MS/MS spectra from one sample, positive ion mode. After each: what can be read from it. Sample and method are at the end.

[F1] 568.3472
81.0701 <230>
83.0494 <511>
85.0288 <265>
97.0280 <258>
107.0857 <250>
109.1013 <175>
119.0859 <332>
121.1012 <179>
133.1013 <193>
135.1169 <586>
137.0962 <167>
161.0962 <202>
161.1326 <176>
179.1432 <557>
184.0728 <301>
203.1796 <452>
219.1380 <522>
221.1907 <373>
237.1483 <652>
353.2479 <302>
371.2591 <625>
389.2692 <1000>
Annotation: Small ions: 161.1326 C12H17+, 137.0962 C9H13O+, 135.1169 C10H15+, 133.1013 C10H13+, 121.1012 C9H13+, 119.0859 C9H11+, 109.1013 C8H13+, 107.0857 C8H11+, 85.0288 C4H5O2+, 83.0494 C5H7O+, 81.0701 C6H9+. Candidate ion formulas, none certain: C30H50NO9+ 0.43. Retention time: 162 s.

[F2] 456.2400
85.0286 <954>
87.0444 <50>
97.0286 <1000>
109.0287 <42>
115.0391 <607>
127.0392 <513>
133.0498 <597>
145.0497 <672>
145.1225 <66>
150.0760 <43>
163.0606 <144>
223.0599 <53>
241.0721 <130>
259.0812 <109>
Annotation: Small ions: 145.1225 C8H17O2+, 127.0392 C6H7O3+, 115.0391 C5H7O3+, 97.0286 C5H5O2+, 87.0444 C4H7O2+, 85.0286 C4H5O2+. Candidate ion formulas, none certain: C26H34NO6+ 0.19. Retention time: 170 s.

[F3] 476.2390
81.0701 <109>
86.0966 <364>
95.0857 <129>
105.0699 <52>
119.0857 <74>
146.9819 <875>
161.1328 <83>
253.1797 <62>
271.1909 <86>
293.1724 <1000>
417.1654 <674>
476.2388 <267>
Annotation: A weak lead: PC 12:0, C20H40NO8P, [M+Na]+. Retention time: 175 s.
Peak formulas, by exact mass: 81.0701 C6H9+; 86.0966 C5H12N+; 95.0857 C7H11+; 105.0699 C8H9+; 119.0857 C9H11+; 146.9819 C2H5NaO4P+; 161.1328 C12H17+; 253.1797 C15H25O3+; 271.1909 C15H27O4+; 293.1724 C15H26NaO4+; 417.1654 C17H31NaO8P+; 476.2388 precursor

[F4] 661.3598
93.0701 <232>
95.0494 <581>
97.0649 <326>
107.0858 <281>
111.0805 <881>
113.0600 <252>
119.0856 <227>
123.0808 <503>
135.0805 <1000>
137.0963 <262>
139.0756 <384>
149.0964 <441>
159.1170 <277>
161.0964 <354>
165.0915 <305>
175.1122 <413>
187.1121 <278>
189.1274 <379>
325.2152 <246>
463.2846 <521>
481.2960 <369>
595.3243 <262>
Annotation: Ion C36H53O11+, likely [M+H]+ of C36H52O11; structure open. Likely class: Steroids and steroid derivatives. Retention time: 172 s.
Peak formulas, by exact mass: 93.0701 C7H9+; 95.0494 C6H7O+; 97.0649 C6H9O+; 107.0858 C8H11+; 111.0805 C7H11O+; 113.0600 C6H9O2+; 119.0856 C9H11+; 123.0808 C8H11O+; 135.0805 C9H11O+; 137.0963 C9H13O+; 139.0756 C8H11O2+; 149.0964 C10H13O+; 159.1170 C12H15+; 161.0964 C11H13O+; 165.0915 C10H13O2+; 175.1122 C12H15O+; 187.1121 C13H15O+; 189.1274 C13H17O+; 325.2152 C22H29O2+; 463.2846 C30H39O4+; 481.2960 C30H41O5+; 595.3243 C35H47O8+

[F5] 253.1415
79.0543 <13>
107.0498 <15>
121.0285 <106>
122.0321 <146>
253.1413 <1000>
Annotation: Tentative composition C12H22NaO4+. Retention time: 174 s.

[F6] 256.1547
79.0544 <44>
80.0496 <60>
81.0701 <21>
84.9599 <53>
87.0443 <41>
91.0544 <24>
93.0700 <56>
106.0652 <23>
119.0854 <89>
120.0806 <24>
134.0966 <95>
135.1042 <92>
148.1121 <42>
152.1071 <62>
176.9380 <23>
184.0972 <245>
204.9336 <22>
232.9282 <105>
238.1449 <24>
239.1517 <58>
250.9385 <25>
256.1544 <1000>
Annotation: Ion C13H22NO4+, likely [M+H]+ of C13H21NO4; structure open. Retention time: 171 s.
Peak formulas, by exact mass: 79.0544 C6H7+; 80.0496 C5H6N+; 81.0701 C6H9+; 87.0443 C4H7O2+; 91.0544 C7H7+; 93.0700 C7H9+; 106.0652 C7H8N+; 119.0854 C9H11+; 120.0806 C8H10N+; 134.0966 C9H12N+; 135.1042 C9H13N+•; 148.1121 C10H14N+; 152.1071 C9H14NO+; 184.0972 C9H14NO3+; 238.1449 C13H20NO3+; 239.1517 C13H21NO3+•; 256.1544 precursor

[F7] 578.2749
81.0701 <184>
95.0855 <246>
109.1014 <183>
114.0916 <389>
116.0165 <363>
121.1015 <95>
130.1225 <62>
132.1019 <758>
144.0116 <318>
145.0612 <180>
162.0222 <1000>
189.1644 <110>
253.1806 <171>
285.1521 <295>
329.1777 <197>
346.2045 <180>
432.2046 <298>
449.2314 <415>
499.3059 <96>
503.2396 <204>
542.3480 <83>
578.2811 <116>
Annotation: Ion C25H44N3O10S+, likely [M+H]+ of C25H43N3O10S; structure open. Retention time: 178 s.
Peak formulas, by exact mass: 81.0701 C6H9+; 95.0855 C7H11+; 109.1014 C8H13+; 114.0916 C6H12NO+; 116.0165 C4H6NOS+; 121.1015 C9H13+; 130.1225 C7H16NO+; 132.1019 C6H14NO2+; 144.0116 C5H6NO2S+; 145.0612 C5H9N2O3+; 162.0222 C5H8NO3S+; 189.1644 C14H21+; 253.1806 C15H25O3+; 285.1521 C15H25O3S+; 329.1777 C17H29O4S+; 346.2045 C17H32NO4S+; 432.2046 C20H34NO7S+; 449.2314 C20H37N2O7S+; 578.2811 precursor

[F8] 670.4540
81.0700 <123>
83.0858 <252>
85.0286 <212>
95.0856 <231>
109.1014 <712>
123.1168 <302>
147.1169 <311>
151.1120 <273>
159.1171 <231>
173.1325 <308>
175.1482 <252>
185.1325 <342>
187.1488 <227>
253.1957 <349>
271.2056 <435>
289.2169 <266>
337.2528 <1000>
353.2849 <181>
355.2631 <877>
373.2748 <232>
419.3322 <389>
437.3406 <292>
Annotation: Ion C36H64NO10+, likely [M+NH4]+ of C36H60O10; structure open. A better scan would help confirm this. Retention time: 175 s.
Peak formulas, by exact mass: 81.0700 C6H9+; 83.0858 C6H11+; 85.0286 C4H5O2+; 95.0856 C7H11+; 109.1014 C8H13+; 123.1168 C9H15+; 147.1169 C11H15+; 151.1120 C10H15O+; 159.1171 C12H15+; 173.1325 C13H17+; 175.1482 C13H19+; 185.1325 C14H17+; 187.1488 C14H19+; 253.1957 C19H25+; 271.2056 C19H27O+; 289.2169 C19H29O2+; 337.2528 C24H33O+; 353.2849 C25H37O+; 355.2631 C24H35O2+; 373.2748 C24H37O3+

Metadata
Species: Cucumis melo
MS platform: Q Exactive
Preparation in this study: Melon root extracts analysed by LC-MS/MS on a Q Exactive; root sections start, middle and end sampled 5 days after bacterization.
Material: root, start section
Treatment: Bacillus subtilis 3610
Time: 5 days
Data set: bacterized roots
